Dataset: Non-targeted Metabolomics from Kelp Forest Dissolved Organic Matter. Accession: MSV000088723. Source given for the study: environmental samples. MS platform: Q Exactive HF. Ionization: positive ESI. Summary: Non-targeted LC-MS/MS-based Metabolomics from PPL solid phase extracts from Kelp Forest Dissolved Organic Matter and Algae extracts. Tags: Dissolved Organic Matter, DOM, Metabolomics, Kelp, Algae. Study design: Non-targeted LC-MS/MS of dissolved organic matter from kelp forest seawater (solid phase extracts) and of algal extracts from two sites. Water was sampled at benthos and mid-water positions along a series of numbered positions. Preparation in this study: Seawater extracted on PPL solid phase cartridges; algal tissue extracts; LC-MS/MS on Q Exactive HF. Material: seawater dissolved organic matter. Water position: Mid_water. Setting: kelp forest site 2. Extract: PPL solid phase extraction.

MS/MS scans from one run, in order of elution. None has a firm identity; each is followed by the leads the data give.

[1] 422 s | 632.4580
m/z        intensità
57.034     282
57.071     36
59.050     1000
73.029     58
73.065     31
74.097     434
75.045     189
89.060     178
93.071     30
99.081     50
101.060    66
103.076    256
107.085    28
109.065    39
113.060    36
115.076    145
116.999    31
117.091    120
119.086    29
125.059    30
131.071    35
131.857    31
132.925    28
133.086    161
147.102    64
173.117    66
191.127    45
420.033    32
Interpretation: Ion formula probably C30H66NO12+. (p = 0.57).
Assigned peaks: 57.034 C3H5O+; 59.050 C3H7O+; 73.029 C3H5O2+; 75.045 C3H7O2+; 89.060 C4H9O2+; 99.081 C6H11O+; 101.060 C5H9O2+; 103.076 C5H11O2+; 115.076 C6H11O2+; 117.091 C6H13O2+; 133.086 C6H13O3+; 147.102 C7H15O3+; 173.117 C9H17O3+

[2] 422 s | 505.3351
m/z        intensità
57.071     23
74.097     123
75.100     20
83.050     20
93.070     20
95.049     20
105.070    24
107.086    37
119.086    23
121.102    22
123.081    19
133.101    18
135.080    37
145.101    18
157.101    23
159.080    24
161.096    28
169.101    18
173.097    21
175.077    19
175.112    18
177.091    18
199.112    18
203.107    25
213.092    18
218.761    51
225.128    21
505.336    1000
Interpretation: The ion is C24H50NaO9+. Another ion of the same compound would help confirm this. (p = 0.94).
Assigned peaks: 57.071 C4H9+; 83.050 C5H7O+; 93.070 C7H9+; 95.049 C6H7O+; 105.070 C8H9+; 107.086 C8H11+; 119.086 C9H11+; 121.102 C9H13+; 123.081 C8H11O+; 133.101 C10H13+; 135.080 C9H11O+; 145.101 C11H13+; 157.101 C12H13+; 159.080 C11H11O+; 161.096 C11H13O+; 169.101 C13H13+; 173.097 C12H13O+; 175.077 C11H11O2+; 175.112 C12H15O+; 177.091 C11H13O2+; 199.112 C14H15O+; 203.107 C13H15O2+; 225.128 C16H17O+; 505.336 C24H50NaO9+ precursor

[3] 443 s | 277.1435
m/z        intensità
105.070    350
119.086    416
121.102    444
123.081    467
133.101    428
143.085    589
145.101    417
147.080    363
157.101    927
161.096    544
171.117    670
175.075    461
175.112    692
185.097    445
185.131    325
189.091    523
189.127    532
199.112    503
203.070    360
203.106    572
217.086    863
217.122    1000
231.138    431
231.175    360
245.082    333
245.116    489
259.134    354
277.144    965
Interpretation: The ion is C16H21O4+. (p = 1.00).
Assigned peaks: 105.070 C8H9+; 119.086 C9H11+; 121.102 C9H13+; 123.081 C8H11O+; 133.101 C10H13+; 143.085 C11H11+; 145.101 C11H13+; 147.080 C10H11O+; 157.101 C12H13+; 161.096 C11H13O+; 171.117 C13H15+; 175.075 C11H11O2+; 175.112 C12H15O+; 185.097 C13H13O+ (loss of C3H8O3); 189.091 C12H13O2+ (loss of C4H8O2); 189.127 C13H17O+ (loss of C3H4O3); 199.112 C14H15O+ (loss of C2H6O3); 231.138 C15H19O2+ (loss of CH2O2); 259.134 C16H19O3+ (loss of H2O); 277.144 C16H21O4+ precursor

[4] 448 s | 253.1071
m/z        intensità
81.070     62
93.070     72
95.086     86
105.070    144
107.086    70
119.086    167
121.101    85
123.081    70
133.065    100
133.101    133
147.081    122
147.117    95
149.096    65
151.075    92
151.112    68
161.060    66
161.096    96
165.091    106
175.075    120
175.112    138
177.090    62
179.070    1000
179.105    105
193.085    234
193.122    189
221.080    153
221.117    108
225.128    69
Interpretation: Likely formula C13H16O5 ([M+H]+, ion C13H17O5+). (p = 0.83).
Assigned peaks: 81.070 C6H9+; 93.070 C7H9+; 95.086 C7H11+; 105.070 C8H9+; 107.086 C8H11+; 119.086 C9H11+; 121.101 C9H13+; 123.081 C8H11O+; 133.065 C9H9O+; 133.101 C10H13+; 147.081 C10H11O+; 147.117 C11H15+; 149.096 C10H13O+; 151.075 C9H11O2+; 151.112 C10H15O+; 161.060 C10H9O2+ (loss of C3H8O3); 161.096 C11H13O+ (loss of C2H4O4); 165.091 C10H13O2+ (loss of C3H4O3); 175.075 C11H11O2+ (loss of C2H6O3); 175.112 C12H15O+ (loss of CH2O4); 179.070 C10H11O3+ (loss of C3H6O2)

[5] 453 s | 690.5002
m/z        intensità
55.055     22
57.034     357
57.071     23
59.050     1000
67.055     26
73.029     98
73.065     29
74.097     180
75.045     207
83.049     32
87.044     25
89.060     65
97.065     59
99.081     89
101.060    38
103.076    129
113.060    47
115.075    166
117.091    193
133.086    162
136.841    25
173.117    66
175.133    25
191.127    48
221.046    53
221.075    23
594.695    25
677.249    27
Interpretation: Ion formula probably C33H72NO13+. This spectrum alone may not be enough to confirm it. (p = 0.68).
Assigned peaks: 57.034 C3H5O+; 59.050 C3H7O+; 73.029 C3H5O2+; 75.045 C3H7O2+; 89.060 C4H9O2+; 97.065 C6H9O+; 99.081 C6H11O+; 103.076 C5H11O2+; 113.060 C6H9O2+; 115.075 C6H11O2+; 117.091 C6H13O2+; 133.086 C6H13O3+; 173.117 C9H17O3+

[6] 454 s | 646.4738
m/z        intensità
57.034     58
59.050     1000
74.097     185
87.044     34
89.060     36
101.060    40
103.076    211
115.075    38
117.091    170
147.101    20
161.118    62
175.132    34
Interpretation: Likely formula C31H64O12 ([M+NH4]+, ion C31H68NO12+). (p = 0.79).
Assigned peaks: 57.034 C3H5O+; 59.050 C3H7O+; 101.060 C5H9O2+; 103.076 C5H11O2+; 117.091 C6H13O2+; 161.118 C8H17O3+

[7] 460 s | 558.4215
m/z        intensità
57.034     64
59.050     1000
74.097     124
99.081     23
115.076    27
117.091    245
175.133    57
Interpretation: Likely PPG (9), CC(O)COC(C)COC(C)COC(C)COC(C)COC(C)COC(C)COC(C)COC(C)CO (C27H56O10, [M+NH4]+). Likely class: Organooxygen compounds. (p = 0.86).
Possible structures for C27H56O10 [M+NH4]+ (probability): PPG (9), CC(O)COC(C)COC(C)COC(C)COC(C)COC(C)COC(C)COC(C)COC(C)CO 0.86; not listed 0.14
Assigned peaks: 57.034 C3H5O+; 59.050 C3H7O+; 117.091 C6H13O2+; 175.133 C9H19O3+

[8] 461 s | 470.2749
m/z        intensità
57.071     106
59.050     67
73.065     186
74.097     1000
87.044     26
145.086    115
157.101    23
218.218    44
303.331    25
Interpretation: Candidate ion formulas, none certain: C24H40NO8+ 0.80. Assuming C24H40NO8+: fragment formulas: 145.086 C7H13O3+, 73.065 C4H9O+, 59.050 C3H7O+, 57.071 C4H9+.

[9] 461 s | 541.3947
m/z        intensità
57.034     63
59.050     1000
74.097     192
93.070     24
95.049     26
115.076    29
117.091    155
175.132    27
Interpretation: Likely PPG (9), CC(O)COC(C)COC(C)COC(C)COC(C)COC(C)COC(C)COC(C)COC(C)CO (C27H56O10, [M+H]+). (p = 0.71).
Possible structures for C27H56O10 [M+H]+ (probability): PPG (9), CC(O)COC(C)COC(C)COC(C)COC(C)COC(C)COC(C)COC(C)COC(C)CO 0.71; not listed 0.29
Assigned peaks: 57.034 C3H5O+; 59.050 C3H7O+; 117.091 C6H13O2+

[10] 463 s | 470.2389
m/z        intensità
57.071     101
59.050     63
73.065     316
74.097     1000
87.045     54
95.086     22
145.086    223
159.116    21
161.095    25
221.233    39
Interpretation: Fragments with one fitting formula: 145.086 C7H13O3+, 87.045 C4H7O2+, 74.097 C4H12N+, 73.065 C4H9O+.

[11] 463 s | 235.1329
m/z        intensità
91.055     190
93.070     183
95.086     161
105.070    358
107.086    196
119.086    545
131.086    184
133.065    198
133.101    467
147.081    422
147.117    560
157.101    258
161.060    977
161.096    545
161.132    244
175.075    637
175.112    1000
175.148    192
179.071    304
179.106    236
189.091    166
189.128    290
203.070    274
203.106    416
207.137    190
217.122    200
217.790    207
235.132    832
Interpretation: Precursor loses CH4O to 203.106, CH2O2 to 189.128, C4H8 to 179.071, C2H4O2 to 175.112. Fragments with one fitting formula: 161.096 C11H13O+, 147.081 C10H11O+, 133.101 C10H13+, 131.086 C10H11+, 119.086 C9H11+, 107.086 C8H11+, 105.070 C8H9+, 95.086 C7H11+, 93.070 C7H9+, 91.055 C7H7+. Often a marker: 91.055 (benzyl or tropylium); isomers are possible.

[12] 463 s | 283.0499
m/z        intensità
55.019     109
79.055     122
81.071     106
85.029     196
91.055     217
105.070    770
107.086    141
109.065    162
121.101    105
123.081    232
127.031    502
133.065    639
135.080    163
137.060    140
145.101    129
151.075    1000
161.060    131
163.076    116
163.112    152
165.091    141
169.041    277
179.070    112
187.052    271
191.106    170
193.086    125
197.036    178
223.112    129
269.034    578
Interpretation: Fragments with one fitting formula: 133.065 C9H9O+, 123.081 C8H11O+, 109.065 C7H9O+, 107.086 C8H11+, 105.070 C8H9+, 91.055 C7H7+, 85.029 C4H5O2+, 81.071 C6H9+, 79.055 C6H7+. Often a marker: 91.055 (benzyl or tropylium); isomers are possible. Candidate ion formulas, none certain: C9H17O6P2+ 0.11.

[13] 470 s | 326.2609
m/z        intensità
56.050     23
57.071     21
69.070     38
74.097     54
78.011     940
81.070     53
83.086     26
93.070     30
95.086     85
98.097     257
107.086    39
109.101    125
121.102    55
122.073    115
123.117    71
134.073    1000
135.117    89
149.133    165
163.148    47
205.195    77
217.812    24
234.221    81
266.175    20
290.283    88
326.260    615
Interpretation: Fragments with one fitting formula: 149.133 C11H17+, 135.117 C10H15+, 123.117 C9H15+, 121.102 C9H13+, 109.101 C8H13+, 98.097 C6H12N+, 95.086 C7H11+, 81.070 C6H9+, 74.097 C4H12N+.

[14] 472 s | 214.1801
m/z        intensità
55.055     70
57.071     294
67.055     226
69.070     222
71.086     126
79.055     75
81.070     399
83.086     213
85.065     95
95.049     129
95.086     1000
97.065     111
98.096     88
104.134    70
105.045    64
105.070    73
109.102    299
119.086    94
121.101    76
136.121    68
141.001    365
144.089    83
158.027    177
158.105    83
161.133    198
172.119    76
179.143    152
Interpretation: Likely formula C12H20O2 ([M+NH4]+, ion C12H24NO2+). (p = 0.83).
Assigned peaks: 55.055 C4H7+; 57.071 C4H9+; 67.055 C5H7+; 69.070 C5H9+; 71.086 C5H11+; 79.055 C6H7+; 81.070 C6H9+; 83.086 C6H11+; 85.065 C5H9O+; 95.049 C6H7O+; 95.086 C7H11+; 97.065 C6H9O+; 105.070 C8H9+; 109.102 C8H13+; 119.086 C9H11+ (loss of C3H13NO2); 121.101 C9H13+ (loss of C3H11NO2); 161.133 C12H17+ (loss of 2 H2O + NH3); 179.143 C12H19O+ (loss of H2O + NH3)

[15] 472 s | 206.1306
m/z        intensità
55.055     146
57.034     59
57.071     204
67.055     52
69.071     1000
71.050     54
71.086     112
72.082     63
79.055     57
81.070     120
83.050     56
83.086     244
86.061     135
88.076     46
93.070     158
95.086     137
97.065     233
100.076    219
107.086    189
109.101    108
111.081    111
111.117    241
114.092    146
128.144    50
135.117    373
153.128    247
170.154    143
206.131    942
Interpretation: Precursor loses HCl to 170.154. Fragments with one fitting formula: 153.128 C10H17O+, 135.117 C10H15+, 114.092 C6H12NO+, 111.117 C8H15+, 111.081 C7H11O+, 109.101 C8H13+, 107.086 C8H11+, 100.076 C5H10NO+, 97.065 C6H9O+, 95.086 C7H11+, 93.070 C7H9+, 86.061 C4H8NO+, 83.086 C6H11+, 83.050 C5H7O+, 81.070 C6H9+, 79.055 C6H7+, 71.086 C5H11+, 69.071 C5H9+.

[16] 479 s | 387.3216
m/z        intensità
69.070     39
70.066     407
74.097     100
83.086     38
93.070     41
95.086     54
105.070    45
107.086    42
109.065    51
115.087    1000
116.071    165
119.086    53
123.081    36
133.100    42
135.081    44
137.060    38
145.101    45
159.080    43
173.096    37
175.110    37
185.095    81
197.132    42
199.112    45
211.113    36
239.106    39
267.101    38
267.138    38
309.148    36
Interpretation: Candidate ion formulas, none certain: C21H43N2O4+ 0.66. Top candidate: [M+H]+ of C21H42N2O4. Assuming C21H43N2O4+: main product ions: 199.112 C14H15O+, 159.080 C11H11O+, 145.101 C11H13+, 135.081 C9H11O+, 119.086 C9H11+, 116.071 C5H10NO2+, 115.087 C5H11N2O+, 109.065 C7H9O+, 107.086 C8H11+, 105.070 C8H9+, 95.086 C7H11+, 93.070 C7H9+, 74.097 C4H12N+, 70.066 C4H8N+. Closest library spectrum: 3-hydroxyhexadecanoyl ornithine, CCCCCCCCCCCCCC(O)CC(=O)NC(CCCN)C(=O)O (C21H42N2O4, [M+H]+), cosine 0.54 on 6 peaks; too weak to name it.

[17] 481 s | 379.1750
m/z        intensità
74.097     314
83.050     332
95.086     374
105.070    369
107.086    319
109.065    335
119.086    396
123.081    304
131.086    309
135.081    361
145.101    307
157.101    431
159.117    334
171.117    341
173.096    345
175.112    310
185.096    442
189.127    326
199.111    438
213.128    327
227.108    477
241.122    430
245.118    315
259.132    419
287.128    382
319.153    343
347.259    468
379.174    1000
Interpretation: Likely formula C20H26O7 ([M+H]+, ion C20H27O7+). (p = 0.83).
Possible structures for C20H26O7 [M+H]+ (probability): COC(=O)CC1OC(=O)C=C2C3(C)CCCC(C)(C(C)=O)C3C(O)C3OC213 0.11; COC1C2OC(=O)C(C2C(C)C)C2C3OC3C3(CC(C(C)=O)C(=O)O3)C12C (in silico) 0.07; C=C(C)C1CC(=O)CC2OC(C)(CC2=O)CC2OC(=O)C3(OC23)C(OC)C1 (in silico) 0.04; not listed 0.78
Assigned peaks: 83.050 C5H7O+; 95.086 C7H11+; 105.070 C8H9+; 107.086 C8H11+; 109.065 C7H9O+; 119.086 C9H11+; 123.081 C8H11O+; 131.086 C10H11+; 135.081 C9H11O+; 145.101 C11H13+; 157.101 C12H13+; 159.117 C12H15+; 171.117 C13H15+; 173.096 C12H13O+; 175.112 C12H15O+; 185.096 C13H13O+; 189.127 C13H17O+; 213.128 C15H17O+; 245.118 C15H17O3+; 287.128 C17H19O4+ (loss of C3H8O3); 379.174 C20H27O7+ precursor

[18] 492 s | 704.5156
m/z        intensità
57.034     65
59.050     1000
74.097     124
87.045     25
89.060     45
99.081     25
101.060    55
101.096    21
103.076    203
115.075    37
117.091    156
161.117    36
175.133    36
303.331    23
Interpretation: Likely formula C34H70O13 ([M+NH4]+, ion C34H74NO13+). (p = 0.73).
Assigned peaks: 57.034 C3H5O+; 59.050 C3H7O+; 89.060 C4H9O2+; 101.060 C5H9O2+; 103.076 C5H11O2+; 117.091 C6H13O2+

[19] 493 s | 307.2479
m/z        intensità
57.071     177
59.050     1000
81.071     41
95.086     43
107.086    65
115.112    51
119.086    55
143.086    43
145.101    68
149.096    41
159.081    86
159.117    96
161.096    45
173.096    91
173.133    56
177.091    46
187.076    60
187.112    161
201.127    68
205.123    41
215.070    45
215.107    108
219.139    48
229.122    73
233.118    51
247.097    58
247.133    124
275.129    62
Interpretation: Likely formula C16H34O5 ([M+H]+, ion C16H35O5+). (p = 0.81).
Possible structures for C16H34O5 [M+H]+ (probability): 3-[3-[3-(3-butoxypropoxy)propoxy]propoxy]propan-1-ol, CCCCOCCCOCCCOCCCOCCCO 0.38; 2-[2-[2-(2-butoxypropoxy)propoxy]propoxy]propan-1-ol, CCCCOC(C)COC(C)COC(C)COC(C)CO 0.11; 2-[2-[2-(2-butan-2-yloxypropoxy)propoxy]propoxy]propan-1-ol, CCC(C)OC(C)COC(C)COC(C)COC(C)CO 0.04; CC(C)COC(C)COC(C)COC(C)COC(C)CO 0.03; not listed 0.44
Assigned peaks: 57.071 C4H9+; 59.050 C3H7O+; 81.071 C6H9+; 95.086 C7H11+; 107.086 C8H11+; 115.112 C7H15O+; 119.086 C9H11+; 145.101 C11H13+; 149.096 C10H13O+; 159.117 C12H15+
